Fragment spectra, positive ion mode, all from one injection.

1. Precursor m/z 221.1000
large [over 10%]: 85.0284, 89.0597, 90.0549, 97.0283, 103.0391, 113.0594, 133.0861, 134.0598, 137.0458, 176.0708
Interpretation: Fragments with one fitting formula: 113.0594 C6H9O2+, 90.0549 C3H8NO2+, 89.0597 C4H9O2+, 85.0284 C4H5O2+. RT 0.8 min.

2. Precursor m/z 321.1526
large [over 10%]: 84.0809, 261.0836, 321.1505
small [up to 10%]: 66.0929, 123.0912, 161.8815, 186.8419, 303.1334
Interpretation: Fragments with one fitting formula: 123.0912 C7H11N2+, 84.0809 C5H10N+. RT 0.8 min.

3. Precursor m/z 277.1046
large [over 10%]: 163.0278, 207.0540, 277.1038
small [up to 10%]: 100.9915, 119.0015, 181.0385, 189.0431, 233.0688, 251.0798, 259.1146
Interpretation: Ion formula C10H22KO6+; adduct and structure open. Another ion of the same compound would help confirm this. RT 0.8 min.

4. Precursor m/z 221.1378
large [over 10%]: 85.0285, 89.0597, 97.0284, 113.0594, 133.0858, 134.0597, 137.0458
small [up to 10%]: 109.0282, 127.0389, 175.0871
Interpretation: [M+H-H2O]+ of C10H22O6; best candidate, uncertain: pentaethylene glycol, OCCOCCOCCOCCOCCO. Another ion of the same compound would help confirm this. Estimated probability 0.50. RT 0.8 min.
Peak assignments: 113.0594: C6H9O2+ (C4H12O3 lost); 109.0282: C6H5O2+ (C4H16O3 lost); 97.0284: C5H5O2+ (C5H16O3 lost); 89.0597: C4H9O2+ (C6H12O3 lost); 85.0285: C4H5O2+ (C6H16O3 lost)

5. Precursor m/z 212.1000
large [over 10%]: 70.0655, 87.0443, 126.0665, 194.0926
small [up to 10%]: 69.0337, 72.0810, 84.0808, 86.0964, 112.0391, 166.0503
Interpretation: Fragments with one fitting formula: 87.0443 C4H7O2+, 86.0964 C5H12N+, 84.0808 C5H10N+, 72.0810 C4H10N+, 70.0655 C4H8N+. RT 0.9 min.

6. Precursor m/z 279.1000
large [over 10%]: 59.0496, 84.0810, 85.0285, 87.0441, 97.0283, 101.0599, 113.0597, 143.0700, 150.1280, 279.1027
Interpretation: Fragments with one fitting formula: 150.1280 C10H16N+, 143.0700 C7H11O3+, 113.0597 C6H9O2+, 101.0599 C5H9O2+, 97.0283 C5H5O2+, 87.0441 C4H7O2+, 85.0285 C4H5O2+, 84.0810 C5H10N+, 59.0496 C3H7O+. Ranked ion formulas (unconfirmed): C10H19N2O5S+ (87% of fragment height). RT 0.9 min.

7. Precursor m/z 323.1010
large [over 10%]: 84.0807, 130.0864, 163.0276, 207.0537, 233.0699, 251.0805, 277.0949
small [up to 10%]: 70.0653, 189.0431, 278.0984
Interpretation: Mass differences fit CH2O2 to 277.0949. Fragments with one fitting formula: 130.0864 C6H12NO2+, 84.0807 C5H10N+, 70.0653 C4H8N+. RT 0.9 min.

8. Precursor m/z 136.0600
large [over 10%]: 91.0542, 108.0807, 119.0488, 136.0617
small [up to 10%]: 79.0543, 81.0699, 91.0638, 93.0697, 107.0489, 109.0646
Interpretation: No annotation. RT 0.9 min.

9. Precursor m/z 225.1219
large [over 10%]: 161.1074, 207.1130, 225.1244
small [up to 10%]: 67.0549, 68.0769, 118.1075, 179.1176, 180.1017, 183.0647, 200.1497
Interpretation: Ion C11H17N2O3+, likely [M+H]+ of C11H16N2O3; structure open. Estimated probability 0.86. RT 1.0 min.
Peak assignments: 225.1244: precursor; 207.1130: C11H15N2O2+ (H2O lost); 180.1017: C10H14NO2+ (CH3NO lost); 161.1074: C10H13N2+ (CH2O2 + H2O lost)

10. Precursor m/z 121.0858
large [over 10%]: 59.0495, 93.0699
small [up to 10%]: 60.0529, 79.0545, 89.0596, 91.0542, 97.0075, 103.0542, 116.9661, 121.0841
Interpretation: [M+H]+ of C5H12O3; best candidate, uncertain: 2-(2-Methoxyethoxy)ethanol, COCCOCCO. This spectrum alone may not be enough to confirm it. Estimated probability 0.54. RT 1.0 min.
Candidates for C5H12O3 [M+H]+, with the chance of each: 2-(2-Methoxyethoxy)ethanol, COCCOCCO, p=0.54; something else, p=0.46
Peak assignments: 89.0596: C4H9O2+ (CH4O lost); 59.0495: C3H7O+ (C2H6O2 lost)

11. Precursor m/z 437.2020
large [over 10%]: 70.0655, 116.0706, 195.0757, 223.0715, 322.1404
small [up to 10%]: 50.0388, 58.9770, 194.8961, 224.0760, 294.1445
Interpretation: Best ion formula, uncertain: C20H29N4O7+. Estimated probability 0.58. RT 1.0 min.
Peak assignments: 322.1404: C15H20N3O5+ (C5H9NO2 lost); 294.1445: C14H20N3O4+ (C6H9NO3 lost); 223.0715: C10H11N2O4+; 195.0757: C9H11N2O3+; 116.0706: C5H10NO2+; 70.0655: C4H8N+

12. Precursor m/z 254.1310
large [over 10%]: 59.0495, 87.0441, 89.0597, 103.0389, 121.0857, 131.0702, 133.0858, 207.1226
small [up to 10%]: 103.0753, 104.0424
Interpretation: Fragments with one fitting formula: 59.0495 C3H7O+. RT 1.0 min.

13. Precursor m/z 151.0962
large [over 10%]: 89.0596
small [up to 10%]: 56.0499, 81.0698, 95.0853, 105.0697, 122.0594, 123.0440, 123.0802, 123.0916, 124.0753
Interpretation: [M+H]+ of C6H14O4; a weak lead is Triethylene glycol, OCCOCCOCCO or something close to it. Likely class: Organooxygen compounds. Estimated probability 0.52. RT 1.0 min.
Candidates for C6H14O4 [M+H]+, with the chance of each: Triethylene glycol, OCCOCCOCCO, p=0.45; something else, p=0.55
Peak assignments: 89.0596: C4H9O2+ (C2H6O2 lost)

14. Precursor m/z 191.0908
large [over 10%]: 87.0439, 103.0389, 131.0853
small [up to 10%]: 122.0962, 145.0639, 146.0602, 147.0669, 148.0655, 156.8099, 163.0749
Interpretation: Best ion formula, uncertain: C8H15O5+. This spectrum alone may not be enough to confirm it. Estimated probability 0.83. RT 1.0 min.
Peak assignments: 103.0389: C4H7O3+ (C4H8O2 lost); 87.0439: C4H7O2+ (C4H8O3 lost)

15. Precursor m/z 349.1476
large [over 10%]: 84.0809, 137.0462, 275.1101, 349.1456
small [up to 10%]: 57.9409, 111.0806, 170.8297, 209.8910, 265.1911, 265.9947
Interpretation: Fragments with one fitting formula: 111.0806 C7H11O+, 84.0809 C5H10N+. RT 1.1 min.

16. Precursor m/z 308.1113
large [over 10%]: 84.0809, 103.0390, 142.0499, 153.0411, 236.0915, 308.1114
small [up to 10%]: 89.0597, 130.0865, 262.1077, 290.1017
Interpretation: Best ion formula, uncertain: C15H18NO6+. A better scan would help confirm this. Estimated probability 0.87. RT 1.1 min.
Peak assignments: 308.1114: precursor; 290.1017: C15H16NO5+ (H2O lost); 262.1077: C14H16NO4+ (CH2O2 lost); 236.0915: C12H14NO4+ (C3H4O2 lost); 153.0411: C7H7NO3+•; 142.0499: C6H8NO3+ (C9H10O3 lost); 130.0865: C6H12NO2+ (C9H6O4 lost); 103.0390: C4H7O3+; 89.0597: C4H9O2+; 84.0809: C5H10N+

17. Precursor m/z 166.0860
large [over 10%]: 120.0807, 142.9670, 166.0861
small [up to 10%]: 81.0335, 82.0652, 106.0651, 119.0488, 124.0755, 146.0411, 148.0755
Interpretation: Ion C9H12NO2+, likely [M+H]+ of C9H11NO2; structure open. Estimated probability 0.85. RT 1.1 min.
Candidates for C9H11NO2 [M+H]+, with the chance of each: Phenylalanine, NC(Cc1ccccc1)C(=O)O, p=0.17; something else, p=0.83
Peak assignments: 166.0861: precursor; 148.0755: C9H10NO+ (H2O lost); 124.0755: C7H10NO+ (C2H2O lost); 120.0807: C8H10N+ (CH2O2 lost); 119.0488: C8H7O+ (CH5NO lost); 106.0651: C7H8N+ (C2H4O2 lost); 82.0652: C5H8N+ (C4H4O2 lost); 81.0335: C5H5O+ (C4H7NO lost)

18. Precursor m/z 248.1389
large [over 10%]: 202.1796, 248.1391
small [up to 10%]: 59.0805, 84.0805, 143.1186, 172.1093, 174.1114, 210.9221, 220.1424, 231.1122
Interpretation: Mass differences fit NH3 to 231.1122. Fragments with one fitting formula: 84.0805 C5H10N+. RT 1.1 min.

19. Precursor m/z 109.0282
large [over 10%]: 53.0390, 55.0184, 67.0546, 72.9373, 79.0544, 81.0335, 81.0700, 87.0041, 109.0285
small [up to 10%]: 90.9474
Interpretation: [M+H-H2O]+ of C6H6O3; a weak lead is 5-Hydroxymethyl-2-furancarboxaldehyde, O=Cc1ccc(CO)o1 or something close to it. RT 1.1 min.

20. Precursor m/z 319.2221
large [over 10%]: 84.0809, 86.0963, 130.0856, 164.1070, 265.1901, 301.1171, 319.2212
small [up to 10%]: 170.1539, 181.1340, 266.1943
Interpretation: Mass differences fit 3 H2O to 265.1901. Fragments with one fitting formula: 170.1539 C10H20NO+, 86.0963 C5H12N+, 84.0809 C5H10N+. RT 1.2 min.

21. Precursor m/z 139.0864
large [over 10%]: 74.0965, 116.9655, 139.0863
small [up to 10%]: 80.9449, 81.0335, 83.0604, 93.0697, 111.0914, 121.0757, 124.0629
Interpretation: Ion C7H11N2O+, likely [M+H]+ of C7H10N2O; structure open. RT 1.2 min.

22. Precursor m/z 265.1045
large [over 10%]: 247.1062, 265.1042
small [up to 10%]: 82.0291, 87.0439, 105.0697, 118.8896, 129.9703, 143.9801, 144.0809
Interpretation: Fragments with one fitting formula: 144.0809 C10H10N+, 105.0697 C8H9+, 87.0439 C4H7O2+, 82.0291 C4H4NO+. RT 1.2 min.

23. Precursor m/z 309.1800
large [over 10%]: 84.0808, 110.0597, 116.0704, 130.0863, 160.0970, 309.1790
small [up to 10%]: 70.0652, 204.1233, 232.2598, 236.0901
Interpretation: Best ion formula, uncertain: C16H25N2O4+. Estimated probability 0.51. RT 1.3 min.
Peak assignments: 309.1790: precursor; 204.1233: C9H18NO4+ (C7H7N lost); 160.0970: C7H14NO3+ (C9H11NO lost); 130.0863: C6H12NO2+ (C10H13NO2 lost); 116.0704: C5H10NO2+ (C11H15NO2 lost); 110.0597: C6H8NO+ (C10H17NO3 lost); 84.0808: C5H10N+; 70.0652: C4H8N+

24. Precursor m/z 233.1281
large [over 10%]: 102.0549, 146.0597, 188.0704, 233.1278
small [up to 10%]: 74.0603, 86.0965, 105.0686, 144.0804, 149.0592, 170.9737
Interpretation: Likely 2-(dimethylamino)-3-(1H-indol-3-yl)propanoic acid, CN(C)C(Cc1c[nH]c2ccccc12)C(=O)O (C13H16N2O2, [M+H]+). Estimated probability 0.77. RT 1.3 min.
Candidates for C13H16N2O2 [M+H]+, with the chance of each: 2-(dimethylamino)-3-(1H-indol-3-yl)propanoic acid, CN(C)C(Cc1c[nH]c2ccccc12)C(=O)O, p=0.77; something else, p=0.23
Peak assignments: 233.1278: precursor; 188.0704: C11H10NO2+ (C2H7N lost); 149.0592: C9H9O2+ (C4H8N2 lost); 146.0597: C9H8NO+ (C4H9NO lost); 144.0804: C10H10N+ (C3H7NO2 lost); 102.0549: C4H8NO2+ from *C(C(=O)O)N(C)C; 86.0965: C5H12N+ (C8H5NO2 lost); 74.0603: C3H8NO+ (C10H9NO lost)

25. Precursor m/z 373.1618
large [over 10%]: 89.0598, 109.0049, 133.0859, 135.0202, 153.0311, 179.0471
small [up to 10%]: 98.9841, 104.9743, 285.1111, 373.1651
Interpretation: Fragments with one fitting formula: 89.0598 C4H9O2+. Ranked ion formulas (unconfirmed): C19H26NaO6+ (82% of fragment height). RT 1.3 min.

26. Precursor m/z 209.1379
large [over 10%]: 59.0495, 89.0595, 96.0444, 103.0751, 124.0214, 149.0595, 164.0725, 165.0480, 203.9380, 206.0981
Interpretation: Fragments with one fitting formula: 103.0751 C5H11O2+, 96.0444 C5H6NO+, 89.0595 C4H9O2+, 59.0495 C3H7O+. RT 1.3 min.

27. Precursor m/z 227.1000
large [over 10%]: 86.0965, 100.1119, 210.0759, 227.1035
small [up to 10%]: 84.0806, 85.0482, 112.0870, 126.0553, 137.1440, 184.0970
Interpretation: Fragments with one fitting formula: 100.1119 C6H14N+, 86.0965 C5H12N+, 84.0806 C5H10N+. RT 1.3 min.

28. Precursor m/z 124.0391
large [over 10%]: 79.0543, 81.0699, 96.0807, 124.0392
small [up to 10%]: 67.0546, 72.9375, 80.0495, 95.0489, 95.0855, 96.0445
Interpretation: Best ion formula, uncertain: C6H6NO2+. RT 1.4 min.

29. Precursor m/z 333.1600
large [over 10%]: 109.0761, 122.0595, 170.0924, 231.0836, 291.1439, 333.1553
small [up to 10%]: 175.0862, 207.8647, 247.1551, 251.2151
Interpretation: Fragments with one fitting formula: 170.0924 C7H12N3O2+, 122.0595 C7H8NO+, 109.0761 C6H9N2+. RT 1.4 min.

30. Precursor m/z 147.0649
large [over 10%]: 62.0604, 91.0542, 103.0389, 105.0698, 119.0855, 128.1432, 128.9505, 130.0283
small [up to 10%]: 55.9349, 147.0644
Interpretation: Ion formula C6H11O4+; adduct and structure open. RT 1.5 min.

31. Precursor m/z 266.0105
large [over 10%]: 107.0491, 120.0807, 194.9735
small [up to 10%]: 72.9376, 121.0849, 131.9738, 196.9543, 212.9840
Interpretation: Fragments with one fitting formula: 107.0491 C7H7O+. RT 1.5 min.

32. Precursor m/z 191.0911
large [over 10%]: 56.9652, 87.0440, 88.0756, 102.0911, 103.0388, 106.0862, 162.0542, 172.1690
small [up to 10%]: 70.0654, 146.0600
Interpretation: Ion C8H15O5+, likely [M+H]+ of C8H14O5; structure open. RT 1.5 min.

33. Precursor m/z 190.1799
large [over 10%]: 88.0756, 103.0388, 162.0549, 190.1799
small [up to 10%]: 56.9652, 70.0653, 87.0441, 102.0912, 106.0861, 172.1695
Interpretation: Ion C10H24NO2+, likely [M+H]+ of C10H23NO2; structure open. RT 1.5 min.

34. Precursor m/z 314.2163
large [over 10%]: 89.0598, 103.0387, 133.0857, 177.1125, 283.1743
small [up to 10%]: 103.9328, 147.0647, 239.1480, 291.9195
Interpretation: Ion C13H32NO7+, likely [M+NH4]+ of C13H28O7; structure open. Estimated probability 0.84. RT 1.7 min.
Candidates for C13H28O7 [M+NH4]+, with the chance of each: hexaethylene glycol monomethyl ether, COCCOCCOCCOCCOCCOCCO, p=0.46; something else, p=0.54
Peak assignments: 283.1743: C12H27O7+ (CH5N lost); 239.1480: C10H23O6+ (C3H9NO lost); 147.0647: C6H11O4+ (C7H21NO3 lost); 103.0387: C4H7O3+; 89.0598: C4H9O2+

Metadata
Species: Homo sapiens
Acquired on: Q Exactive
Preparation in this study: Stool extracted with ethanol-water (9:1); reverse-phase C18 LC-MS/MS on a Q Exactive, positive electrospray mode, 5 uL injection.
Extract: ethanol-water (9:1)
Material: stool
Treatment: baseline (normal sleep)
Method: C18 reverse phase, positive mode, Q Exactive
Time: visit 1
Data set: ONR Primary - Stool
Tags: metabolomics, GNPS, Humans, Sleep
Accession: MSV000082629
